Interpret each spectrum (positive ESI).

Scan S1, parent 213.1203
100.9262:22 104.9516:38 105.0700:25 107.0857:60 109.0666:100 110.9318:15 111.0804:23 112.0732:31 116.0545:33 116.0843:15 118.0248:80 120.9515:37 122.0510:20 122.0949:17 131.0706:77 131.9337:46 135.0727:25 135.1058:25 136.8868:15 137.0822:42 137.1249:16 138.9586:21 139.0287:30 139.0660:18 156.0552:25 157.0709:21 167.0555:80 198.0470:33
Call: Losses from the precursor: C6H6 to 135.0727. Formula: undetermined. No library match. Elutes at 4.7 min.

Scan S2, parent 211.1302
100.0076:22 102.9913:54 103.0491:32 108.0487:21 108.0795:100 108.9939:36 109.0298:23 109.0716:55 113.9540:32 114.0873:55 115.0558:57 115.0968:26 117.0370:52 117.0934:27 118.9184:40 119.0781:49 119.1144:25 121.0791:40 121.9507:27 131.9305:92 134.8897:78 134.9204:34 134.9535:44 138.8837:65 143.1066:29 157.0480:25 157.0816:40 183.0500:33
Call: Small ions: 115.0968 C4H11N4+. Formula: undetermined. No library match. Elutes at 4.8 min.

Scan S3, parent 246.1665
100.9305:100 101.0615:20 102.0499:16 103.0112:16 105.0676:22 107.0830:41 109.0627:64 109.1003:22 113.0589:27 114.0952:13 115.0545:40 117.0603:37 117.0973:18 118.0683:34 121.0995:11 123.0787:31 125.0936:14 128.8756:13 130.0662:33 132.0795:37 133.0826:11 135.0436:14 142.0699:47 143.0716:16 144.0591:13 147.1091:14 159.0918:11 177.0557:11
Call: Formula: undetermined. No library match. Elutes at 4.9 min.

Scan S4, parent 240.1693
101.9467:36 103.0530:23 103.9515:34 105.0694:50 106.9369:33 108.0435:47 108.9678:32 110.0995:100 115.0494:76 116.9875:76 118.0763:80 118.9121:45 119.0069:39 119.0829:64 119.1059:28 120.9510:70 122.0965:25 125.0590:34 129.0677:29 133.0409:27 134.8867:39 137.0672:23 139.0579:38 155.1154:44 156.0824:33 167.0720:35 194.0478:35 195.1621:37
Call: Small ions: 122.0965 C8H12N+, 119.1059 C6H15O2+, 115.0494 C4H7N2O2+. Formula: undetermined. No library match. Elutes at 4.9 min.

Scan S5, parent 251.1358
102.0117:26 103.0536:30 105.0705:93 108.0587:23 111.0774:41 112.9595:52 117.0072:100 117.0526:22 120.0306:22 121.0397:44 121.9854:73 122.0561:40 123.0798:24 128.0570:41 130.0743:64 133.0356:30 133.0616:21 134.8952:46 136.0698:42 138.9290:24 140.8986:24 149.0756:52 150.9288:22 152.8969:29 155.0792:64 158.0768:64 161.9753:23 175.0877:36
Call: Formula: undetermined. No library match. Elutes at 5.0 min.

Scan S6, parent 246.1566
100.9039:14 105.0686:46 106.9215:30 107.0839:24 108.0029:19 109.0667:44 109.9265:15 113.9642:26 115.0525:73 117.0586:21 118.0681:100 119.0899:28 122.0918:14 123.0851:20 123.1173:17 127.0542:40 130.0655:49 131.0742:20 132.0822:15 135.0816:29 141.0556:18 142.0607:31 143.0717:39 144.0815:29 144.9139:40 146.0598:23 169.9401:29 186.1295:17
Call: Small ions: 123.1173 C9H15+. Formula: undetermined. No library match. Elutes at 5.1 min.

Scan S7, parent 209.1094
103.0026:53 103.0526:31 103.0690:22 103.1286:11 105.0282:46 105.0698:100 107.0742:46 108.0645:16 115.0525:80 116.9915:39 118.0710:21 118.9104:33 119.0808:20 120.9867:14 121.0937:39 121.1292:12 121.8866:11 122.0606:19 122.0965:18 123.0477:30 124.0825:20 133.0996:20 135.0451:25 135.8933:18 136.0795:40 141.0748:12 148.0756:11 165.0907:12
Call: Small ions: 105.0698 C8H9+. Formula: undetermined. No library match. Elutes at 5.3 min.

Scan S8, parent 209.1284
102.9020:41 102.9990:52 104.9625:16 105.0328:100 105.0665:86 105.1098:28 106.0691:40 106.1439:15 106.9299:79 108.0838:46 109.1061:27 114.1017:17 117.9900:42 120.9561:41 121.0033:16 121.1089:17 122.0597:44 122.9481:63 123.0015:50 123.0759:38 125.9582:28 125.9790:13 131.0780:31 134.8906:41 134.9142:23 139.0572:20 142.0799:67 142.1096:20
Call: Tentative composition C11H17N2O2+. Much of the strong signal is not assigned to this ion. Elutes at 5.3 min.

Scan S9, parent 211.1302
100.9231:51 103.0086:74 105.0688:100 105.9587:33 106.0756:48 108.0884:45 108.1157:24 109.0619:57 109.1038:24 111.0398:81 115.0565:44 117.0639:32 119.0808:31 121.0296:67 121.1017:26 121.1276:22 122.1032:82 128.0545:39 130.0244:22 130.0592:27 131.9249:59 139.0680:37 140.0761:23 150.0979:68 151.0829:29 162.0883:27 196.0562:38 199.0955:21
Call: Formula: undetermined. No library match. Elutes at 5.5 min.

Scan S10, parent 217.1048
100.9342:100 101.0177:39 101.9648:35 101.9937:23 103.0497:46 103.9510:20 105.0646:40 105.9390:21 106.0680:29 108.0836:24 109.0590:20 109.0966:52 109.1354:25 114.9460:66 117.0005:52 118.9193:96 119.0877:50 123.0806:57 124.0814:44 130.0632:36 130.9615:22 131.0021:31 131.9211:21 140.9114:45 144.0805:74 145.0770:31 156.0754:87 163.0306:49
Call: Formula: undetermined. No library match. Elutes at 5.5 min.

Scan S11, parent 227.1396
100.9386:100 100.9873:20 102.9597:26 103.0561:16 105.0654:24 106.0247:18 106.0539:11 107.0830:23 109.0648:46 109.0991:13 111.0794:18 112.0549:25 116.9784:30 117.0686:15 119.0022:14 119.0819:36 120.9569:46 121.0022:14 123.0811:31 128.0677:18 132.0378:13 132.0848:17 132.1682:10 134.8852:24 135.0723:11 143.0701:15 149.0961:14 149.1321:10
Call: Small ions: 149.1321 C11H17+, 105.0654 C3H9N2O2+. Formula: undetermined. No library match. Elutes at 5.5 min.

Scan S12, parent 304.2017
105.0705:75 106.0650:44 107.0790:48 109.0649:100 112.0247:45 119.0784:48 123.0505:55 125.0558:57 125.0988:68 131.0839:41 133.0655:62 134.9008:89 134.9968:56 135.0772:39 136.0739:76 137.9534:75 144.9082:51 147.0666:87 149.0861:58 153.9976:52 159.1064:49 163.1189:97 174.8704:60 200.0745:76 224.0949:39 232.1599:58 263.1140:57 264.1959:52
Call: Small ions: 106.0650 C7H8N+, 105.0705 C8H9+. Formula: undetermined. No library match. Elutes at 5.8 min.

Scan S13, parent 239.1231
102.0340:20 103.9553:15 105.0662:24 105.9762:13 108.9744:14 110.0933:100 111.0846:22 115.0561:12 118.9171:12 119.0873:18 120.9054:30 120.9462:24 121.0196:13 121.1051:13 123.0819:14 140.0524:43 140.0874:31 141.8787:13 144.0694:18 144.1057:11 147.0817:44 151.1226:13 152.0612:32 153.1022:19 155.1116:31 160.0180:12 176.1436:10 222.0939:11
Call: Formula: undetermined. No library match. Elutes at 5.8 min.

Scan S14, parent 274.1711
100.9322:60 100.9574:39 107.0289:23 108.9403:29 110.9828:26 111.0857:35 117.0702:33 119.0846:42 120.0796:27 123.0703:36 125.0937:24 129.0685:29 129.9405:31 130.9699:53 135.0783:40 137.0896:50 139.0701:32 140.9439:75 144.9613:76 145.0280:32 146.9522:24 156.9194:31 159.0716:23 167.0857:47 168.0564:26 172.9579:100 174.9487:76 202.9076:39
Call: Formula: undetermined. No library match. Elutes at 5.8 min.

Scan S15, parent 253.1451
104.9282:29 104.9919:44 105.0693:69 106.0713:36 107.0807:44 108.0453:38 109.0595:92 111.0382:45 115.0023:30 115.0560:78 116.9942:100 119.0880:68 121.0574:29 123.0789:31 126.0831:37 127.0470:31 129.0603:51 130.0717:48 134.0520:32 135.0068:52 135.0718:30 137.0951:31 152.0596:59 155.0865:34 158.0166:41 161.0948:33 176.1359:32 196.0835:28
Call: Tentative composition C14H21O4+. This spectrum alone may not be enough to confirm it. Much of the strong signal is not assigned to this ion. Elutes at 6.0 min.

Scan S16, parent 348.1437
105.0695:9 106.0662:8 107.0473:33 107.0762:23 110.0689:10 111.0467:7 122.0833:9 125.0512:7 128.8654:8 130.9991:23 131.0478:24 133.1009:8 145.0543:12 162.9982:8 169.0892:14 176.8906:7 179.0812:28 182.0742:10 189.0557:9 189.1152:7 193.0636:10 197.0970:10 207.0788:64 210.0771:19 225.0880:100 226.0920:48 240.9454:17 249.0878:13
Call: Small ions: 133.1009 C10H13+, 106.0662 C7H8N+, 105.0695 C8H9+. Formula: undetermined. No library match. Elutes at 6.1 min.

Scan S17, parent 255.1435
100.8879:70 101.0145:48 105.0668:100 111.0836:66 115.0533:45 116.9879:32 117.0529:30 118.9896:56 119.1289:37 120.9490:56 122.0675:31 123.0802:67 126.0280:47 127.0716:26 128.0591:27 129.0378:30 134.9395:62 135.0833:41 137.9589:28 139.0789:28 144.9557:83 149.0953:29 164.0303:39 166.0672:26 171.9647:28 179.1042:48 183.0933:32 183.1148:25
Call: Small ions: 119.1289 C4H15N4+. Formula: undetermined. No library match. Elutes at 6.3 min.

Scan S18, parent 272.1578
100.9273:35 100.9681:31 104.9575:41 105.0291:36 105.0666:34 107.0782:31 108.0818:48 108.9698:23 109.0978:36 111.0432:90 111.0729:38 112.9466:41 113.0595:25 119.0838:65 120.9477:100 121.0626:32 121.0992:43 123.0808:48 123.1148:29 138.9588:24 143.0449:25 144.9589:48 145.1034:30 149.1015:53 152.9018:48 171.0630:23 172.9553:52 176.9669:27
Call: Formula: undetermined. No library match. Elutes at 6.3 min.

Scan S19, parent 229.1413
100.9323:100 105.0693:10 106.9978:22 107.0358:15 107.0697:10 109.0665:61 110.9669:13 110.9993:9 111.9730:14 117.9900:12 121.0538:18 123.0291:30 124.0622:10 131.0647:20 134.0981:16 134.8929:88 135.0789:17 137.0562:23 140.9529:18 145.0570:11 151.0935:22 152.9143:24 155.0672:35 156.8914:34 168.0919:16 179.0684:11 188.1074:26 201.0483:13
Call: Losses from the precursor: C6H6 to 151.0935. Small ions: 107.0697 C4H11O3+. Formula: undetermined. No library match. Elutes at 6.3 min.

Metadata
Listed for the study as a whole: rat, mouse
Acquired on: 6530 QTOF/MS
Preparation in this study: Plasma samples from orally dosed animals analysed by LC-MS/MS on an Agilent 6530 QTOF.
Sample: material: plasma; time: 4 h
Project: sildenafil oral dosing in vivo data at rat, mouse
Tags: sildenafil, in vivo, oral dosing, rat, mouse
